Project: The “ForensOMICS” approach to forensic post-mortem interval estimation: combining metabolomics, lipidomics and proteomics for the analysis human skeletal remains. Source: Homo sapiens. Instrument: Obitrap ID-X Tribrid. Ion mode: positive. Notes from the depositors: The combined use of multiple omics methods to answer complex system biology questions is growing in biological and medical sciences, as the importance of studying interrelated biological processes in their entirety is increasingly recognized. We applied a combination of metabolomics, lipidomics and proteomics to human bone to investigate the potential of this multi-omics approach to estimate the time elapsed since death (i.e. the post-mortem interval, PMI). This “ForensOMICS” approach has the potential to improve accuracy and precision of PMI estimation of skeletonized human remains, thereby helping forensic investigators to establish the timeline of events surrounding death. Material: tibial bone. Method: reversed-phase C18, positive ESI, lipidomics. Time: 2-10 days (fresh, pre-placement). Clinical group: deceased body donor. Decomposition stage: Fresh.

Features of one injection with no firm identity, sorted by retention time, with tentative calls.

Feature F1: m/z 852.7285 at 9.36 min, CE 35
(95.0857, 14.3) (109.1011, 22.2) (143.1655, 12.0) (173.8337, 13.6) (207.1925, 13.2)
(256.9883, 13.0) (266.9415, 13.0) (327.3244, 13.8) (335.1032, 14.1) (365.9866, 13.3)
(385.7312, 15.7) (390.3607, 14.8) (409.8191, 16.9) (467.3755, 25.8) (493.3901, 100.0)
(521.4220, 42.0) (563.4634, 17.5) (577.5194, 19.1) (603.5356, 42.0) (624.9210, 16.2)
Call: Low-mass fragments fit 109.1011 C8H13+, 95.0857 C7H11+.

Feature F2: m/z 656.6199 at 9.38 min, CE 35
(85.1014, 19.8)[C6H13+] (89.0597, 100.0) (93.8781, 17.7) (97.1014, 16.9)[C7H13+] (103.9320, 17.2)
(117.9998, 16.9) (133.0860, 47.8) (147.9319, 17.0) (177.1125, 29.3) (265.1636, 19.3)
(270.1850, 16.9) (307.2470, 18.4)[C16H35O5+] (413.2699, 17.5) (454.4263, 17.2)[C28H56NO3+] (536.8206, 16.7)
(619.5315, 15.9) (620.6013, 17.0) (638.6097, 28.0)[C40H80NO4+ (loss of H2O)]
Call: Tentatively the lipid Cer 40:0;O4 (C40H81NO5, [M+H]+). (p = 0.52)

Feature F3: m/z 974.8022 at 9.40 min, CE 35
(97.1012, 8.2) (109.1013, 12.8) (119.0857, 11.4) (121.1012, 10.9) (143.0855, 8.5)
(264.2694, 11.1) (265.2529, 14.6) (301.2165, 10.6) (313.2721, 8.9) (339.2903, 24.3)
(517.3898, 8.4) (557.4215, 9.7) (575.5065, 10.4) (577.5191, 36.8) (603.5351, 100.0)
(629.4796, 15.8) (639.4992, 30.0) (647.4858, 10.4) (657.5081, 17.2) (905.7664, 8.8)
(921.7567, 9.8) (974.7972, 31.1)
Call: Low-mass fragments fit 143.0855 C11H11+, 121.1012 C9H13+, 119.0857 C9H11+, 109.1013 C8H13+, 97.1012 C7H13+.

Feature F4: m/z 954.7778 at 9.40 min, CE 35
(95.0855, 82.6)[C7H11+] (105.0699, 32.4)[C8H9+] (109.1012, 62.5)[C8H13+] (119.0856, 37.0)[C9H11+] (147.1168, 28.0)[C11H15+]
(277.2164, 44.9)[C18H29O2+] (289.1800, 34.2)[C18H25O3+] (301.2174, 29.7)[C20H29O2+] (339.2906, 41.9)[C21H39O3+] (549.4908, 58.1)
(575.5043, 54.4)[C37H67O4+] (577.5198, 100.0)[C37H69O4+] (587.4648, 48.4)[C35H64NaO5+] (599.5038, 59.7)[C39H67O4+] (601.5194, 93.2)[C39H69O4+]
(615.4996, 40.9)[C39H67O5+] (625.5206, 35.9)[C41H69O4+] (627.4614, 30.1)[C37H64NaO6+] (637.4822, 41.6)[C39H66NaO5+] (663.5009, 32.3)
(719.5837, 62.9)[C44H79O7+] (828.6661, 28.8)[C49H91NNaO7+ (loss of C8H14O)]
Call: Tentative composition C57H105NNaO8+. Another ion of the same compound would help confirm this. (p = 0.65)

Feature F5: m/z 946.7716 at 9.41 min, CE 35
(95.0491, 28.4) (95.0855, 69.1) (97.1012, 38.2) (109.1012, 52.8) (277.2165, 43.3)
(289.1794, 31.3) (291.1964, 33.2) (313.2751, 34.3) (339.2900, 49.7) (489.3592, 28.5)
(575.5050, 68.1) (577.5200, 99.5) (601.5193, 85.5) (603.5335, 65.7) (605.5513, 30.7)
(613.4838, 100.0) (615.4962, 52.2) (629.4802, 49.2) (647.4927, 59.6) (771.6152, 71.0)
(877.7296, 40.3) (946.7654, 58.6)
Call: Low-mass fragments fit 109.1012 C8H13+, 97.1012 C7H13+, 95.0855 C7H11+, 95.0491 C6H7O+.

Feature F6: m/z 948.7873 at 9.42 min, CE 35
(95.0857, 19.1)[C7H11+] (107.0858, 8.9)[C8H11+] (109.1014, 21.6)[C8H13+] (121.1014, 13.2)[C9H13+] (313.2746, 9.9)[C19H37O3+]
(339.2903, 15.3)[C21H39O3+] (491.3748, 33.8)[C30H51O5+] (493.3909, 69.5) (495.4056, 11.3)[C30H55O5+] (533.4218, 44.7)[C33H57O5+]
(575.5049, 10.4)[C37H67O4+] (577.5201, 27.8)[C37H69O4+] (601.5215, 26.8)[C39H69O4+] (603.5369, 100.0)[C39H71O4+] (613.4825, 16.1)
(615.5004, 57.1)[C39H67O5+] (617.5152, 25.2)[C39H69O5+] (631.4932, 10.4)[C39H67O6+] (633.5117, 20.3)[C39H69O6+] (773.6323, 22.7)[C48H85O7+ (loss of C9H21NO2)]
(881.7551, 9.5) (897.7516, 12.4)
Call: Tentative composition C57H106NO9+. Another ion of the same compound would help confirm this. (p = 0.53)

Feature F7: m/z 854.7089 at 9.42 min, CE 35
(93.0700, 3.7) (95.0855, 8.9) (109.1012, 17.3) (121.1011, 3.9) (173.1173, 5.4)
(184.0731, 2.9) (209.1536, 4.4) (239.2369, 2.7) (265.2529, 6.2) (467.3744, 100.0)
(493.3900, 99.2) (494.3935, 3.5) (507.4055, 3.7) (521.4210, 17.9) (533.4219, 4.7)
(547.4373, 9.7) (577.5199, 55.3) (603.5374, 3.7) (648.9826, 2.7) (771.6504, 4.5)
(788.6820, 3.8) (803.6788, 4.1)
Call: Low-mass fragments fit 173.1173 C9H17O3+, 109.1012 C8H13+, 95.0855 C7H11+. The spectrum may be mixed.

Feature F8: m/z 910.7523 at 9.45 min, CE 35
(93.0698, 14.8)[C7H9+] (95.0856, 26.6)[C7H11+] (107.0856, 14.0)[C8H11+] (109.1012, 12.7)[C8H13+] (119.0856, 14.7)[C9H11+]
(121.1012, 11.3)[C9H13+] (133.1012, 12.5) (135.1170, 10.9)[C10H15+] (259.2062, 20.2)[C18H27O+] (261.2217, 13.8)[C18H29O+]
(277.2165, 10.8)[C18H29O2+] (304.1943, 10.4) (335.2205, 21.3) (575.5027, 10.3)[C37H67O4+] (576.5080, 10.3)
(595.4742, 55.3)[C39H63O4+] (597.4921, 24.0) (599.5070, 20.9) (627.4551, 10.5) (628.4662, 18.3)
(656.4957, 10.6) (875.7180, 100.0)
Call: The ion is C57H100NO7+. Class: Glycerolipids. (p = 0.97)

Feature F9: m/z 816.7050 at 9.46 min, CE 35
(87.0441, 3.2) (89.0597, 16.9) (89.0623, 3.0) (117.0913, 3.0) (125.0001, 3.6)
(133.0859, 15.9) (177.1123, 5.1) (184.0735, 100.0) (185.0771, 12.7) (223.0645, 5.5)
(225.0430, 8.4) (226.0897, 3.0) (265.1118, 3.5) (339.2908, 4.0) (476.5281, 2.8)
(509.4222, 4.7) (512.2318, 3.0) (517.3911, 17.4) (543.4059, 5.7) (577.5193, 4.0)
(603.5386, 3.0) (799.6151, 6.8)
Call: Low-mass fragments fit 89.0597 C4H9O2+. The spectrum may be mixed.

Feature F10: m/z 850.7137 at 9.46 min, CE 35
(93.0697, 10.4)[C7H9+] (95.0854, 18.0)[C7H11+] (107.0853, 7.1)[C8H11+] (109.1011, 15.0)[C8H13+] (121.1010, 11.8)[C9H13+]
(135.1167, 10.3)[C10H15+] (149.1325, 9.1)[C11H17+] (243.2110, 8.3)[C18H27+] (261.2213, 19.7)[C18H29O+] (277.2162, 23.9)[C18H29O2+]
(517.4261, 12.3)[C33H57O4+] (521.4572, 100.0)[C33H61O4+] (533.4207, 17.1)[C33H57O5+] (545.4576, 8.7)[C35H61O4+] (559.4365, 10.6)
(561.4522, 13.0)[C35H61O5+] (571.4727, 10.0) (587.4673, 14.5) (589.4830, 8.2)[C37H65O5+] (599.5044, 11.8)
(615.4995, 18.8) (799.6818, 10.4)
Call: Tentative composition C51H96NO8+.

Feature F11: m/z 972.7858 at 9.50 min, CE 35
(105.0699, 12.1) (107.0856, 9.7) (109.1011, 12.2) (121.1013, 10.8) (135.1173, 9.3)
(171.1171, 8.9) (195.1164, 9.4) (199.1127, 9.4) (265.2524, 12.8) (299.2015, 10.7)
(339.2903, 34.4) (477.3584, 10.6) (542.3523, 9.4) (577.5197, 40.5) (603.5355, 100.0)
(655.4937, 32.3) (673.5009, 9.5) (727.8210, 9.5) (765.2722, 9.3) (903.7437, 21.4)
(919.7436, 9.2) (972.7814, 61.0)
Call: Low-mass fragments fit 171.1171 C13H15+, 135.1173 C10H15+, 121.1013 C9H13+, 109.1011 C8H13+, 107.0856 C8H11+, 105.0699 C8H9+.

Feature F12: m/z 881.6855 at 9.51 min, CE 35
(95.0855, 4.0)[C7H11+] (109.1012, 8.7)[C8H13+] (121.1012, 3.7) (135.1168, 3.1) (247.1310, 6.0)[C13H20NaO3+]
(335.2195, 4.5)[C18H32NaO4+] (493.3902, 34.1)[C30H53O5+] (494.3934, 46.1) (539.3723, 3.4) (547.4738, 3.0)
(548.4415, 3.0) (549.4889, 3.0) (603.5367, 7.3)[C39H71O4+] (604.5393, 19.9) (627.4615, 3.4)
(628.4697, 4.4) (712.5629, 4.5) (763.5865, 3.4) (765.6031, 4.4)[C47H82NaO6+ (loss of C6H12O2)] (793.5962, 100.0)[C48H82NaO7+ (loss of C5H12O)]
(863.6746, 31.1)[C53H92NaO7+ (loss of H2O)] (881.6837, 72.9)[precursor]
Call: Tentative composition C53H94NaO8+.

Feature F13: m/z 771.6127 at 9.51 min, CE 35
(89.0596, 0.5) (95.0854, 0.9)[C7H11+] (109.1010, 1.0)[C8H13+] (195.0994, 2.6)[C9H16NaO3+] (213.1127, 0.5)[C11H17O4+]
(464.3813, 0.6) (467.3745, 1.4)[C28H51O5+] (470.3568, 0.5) (489.3562, 4.3) (493.3900, 1.3)[C30H53O5+]
(515.3718, 5.9)[C30H52NaO5+] (577.5192, 2.0) (599.5006, 1.7)[C37H68NaO4+ (loss of C9H16O3)] (771.6119, 100.0)[precursor]
Call: Tentative composition C46H84NaO7+.

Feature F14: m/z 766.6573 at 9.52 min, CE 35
(95.0853, 5.7)[C7H11+] (97.1009, 3.0) (109.1009, 18.4)[C8H13+] (121.1010, 2.6) (135.1166, 2.3)
(155.1065, 2.0) (173.1171, 5.6)[C9H17O3+] (239.2372, 2.5) (265.2527, 3.9) (465.3578, 2.7)
(467.3741, 69.5)[C28H51O5+] (493.3900, 100.0)[C30H53O5+] (577.5199, 63.3)[C37H69O4+ (loss of C9H19NO3)]
Call: Tentative composition C46H88NO7+.

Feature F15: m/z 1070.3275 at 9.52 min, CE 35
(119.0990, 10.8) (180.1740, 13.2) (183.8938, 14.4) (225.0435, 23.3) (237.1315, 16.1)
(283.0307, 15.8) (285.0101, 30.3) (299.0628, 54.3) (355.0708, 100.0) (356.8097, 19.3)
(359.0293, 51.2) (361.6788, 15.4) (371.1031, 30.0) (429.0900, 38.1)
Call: Likely siloxane background ion. (p = 0.95)

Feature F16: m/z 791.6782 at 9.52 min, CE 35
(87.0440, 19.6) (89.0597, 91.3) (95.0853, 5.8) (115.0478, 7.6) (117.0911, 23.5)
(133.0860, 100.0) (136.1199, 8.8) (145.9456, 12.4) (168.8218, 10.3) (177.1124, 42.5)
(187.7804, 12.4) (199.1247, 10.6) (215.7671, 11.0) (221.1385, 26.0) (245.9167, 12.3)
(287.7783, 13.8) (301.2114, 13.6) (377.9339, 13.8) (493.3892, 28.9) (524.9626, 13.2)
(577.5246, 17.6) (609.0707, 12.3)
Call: Low-mass fragments fit 117.0911 C6H13O2+, 95.0853 C7H11+, 89.0597 C4H9O2+, 87.0440 C4H7O2+. The spectrum may be mixed.

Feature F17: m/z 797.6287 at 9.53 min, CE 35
(95.0855, 0.7)[C7H11+] (109.1011, 1.4)[C8H13+] (121.1013, 0.7)[C9H13+] (135.1171, 0.5)[C10H15+] (195.0993, 2.6)[C9H16NaO3+]
(265.2524, 0.5)[C18H33O+] (493.3902, 2.4)[C30H53O5+] (515.3718, 9.6) (524.3997, 0.7) (603.5357, 1.8)[C39H71O4+ (loss of C9H15NaO3)]
(625.5173, 2.4) (762.6346, 0.8) (797.6279, 100.0)[precursor]
Call: Likely formula C48H86O7 ([M+Na]+, ion C48H86NaO7+). Class: Glycerolipids. (p = 0.91)

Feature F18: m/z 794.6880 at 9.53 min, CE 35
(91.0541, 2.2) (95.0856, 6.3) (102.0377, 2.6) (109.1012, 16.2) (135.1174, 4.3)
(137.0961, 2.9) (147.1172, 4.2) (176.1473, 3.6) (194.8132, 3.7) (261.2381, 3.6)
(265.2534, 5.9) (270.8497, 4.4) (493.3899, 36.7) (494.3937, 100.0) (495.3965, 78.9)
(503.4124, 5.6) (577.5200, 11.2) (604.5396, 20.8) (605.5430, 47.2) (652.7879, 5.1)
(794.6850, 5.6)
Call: Tentative composition C48H92NO7+.

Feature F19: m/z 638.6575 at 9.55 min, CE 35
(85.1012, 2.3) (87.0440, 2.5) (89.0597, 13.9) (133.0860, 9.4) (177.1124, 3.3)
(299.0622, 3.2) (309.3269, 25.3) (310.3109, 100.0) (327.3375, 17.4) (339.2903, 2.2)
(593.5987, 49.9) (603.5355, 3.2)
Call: Losses from the precursor: C2H7N to 593.5987. Candidate ion formulas, none certain: C40H84N3O2+ (score 0.55, explains 71%). If C40H84N3O2+: assigned ions: 593.5987 C38H77N2O2+, 327.3375 C20H43N2O+, 310.3109 C20H40NO+, 309.3269 C20H41N2+. The spectrum may be mixed.

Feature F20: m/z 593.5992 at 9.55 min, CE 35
(85.1011, 3.9) (87.0440, 5.5)[C4H7O2+] (89.0597, 27.8) (133.0860, 19.0) (177.1124, 8.8)
(199.1251, 2.3) (221.1385, 3.6) (309.3270, 24.0)[C20H41N2+] (310.3110, 100.0)[C20H40NO+] (327.3376, 20.3)[C20H43N2O+]
(593.5995, 23.3)[precursor]
Call: [M+H]+ of C38H76N2O2; a weak lead is CCCCCCCCCCCCCCCCCC(=O)NCCNC(=O)CCCCCCCCCCCCCCCCC or something close to it. Class: Fatty Acyls. (p = 0.64) The spectrum may be mixed.
Candidates for C38H76N2O2 [M+H]+, with the chance of each: CCCCCCCCCCCCCCCCCC(=O)NCCNC(=O)CCCCCCCCCCCCCCCCC: 64%; other: 36%

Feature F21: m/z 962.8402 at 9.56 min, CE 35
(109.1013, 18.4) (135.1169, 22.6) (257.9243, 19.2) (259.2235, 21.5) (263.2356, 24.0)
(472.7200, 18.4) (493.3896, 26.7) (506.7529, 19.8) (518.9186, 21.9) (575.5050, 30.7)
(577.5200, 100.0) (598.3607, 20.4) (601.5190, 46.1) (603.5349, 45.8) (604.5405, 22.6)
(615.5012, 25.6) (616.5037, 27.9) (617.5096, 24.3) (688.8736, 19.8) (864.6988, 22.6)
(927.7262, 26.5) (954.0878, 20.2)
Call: Low-mass fragments fit 135.1169 C10H15+, 109.1013 C8H13+. The spectrum may be mixed.

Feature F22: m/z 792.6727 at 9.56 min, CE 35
(95.0853, 3.8) (109.1009, 9.8)[C8H13+] (121.1009, 2.4) (135.1167, 3.6) (155.1065, 2.3)
(173.1170, 2.1) (265.2526, 4.2)[C18H33O+] (493.3899, 100.0)[C30H53O5+] (519.4050, 3.1) (603.5358, 34.2)[C39H71O4+ (loss of C9H19NO3)]
Call: Likely formula C48H86O7 ([M+NH4]+, ion C48H90NO7+). Class: Glycerolipids. (p = 0.97)
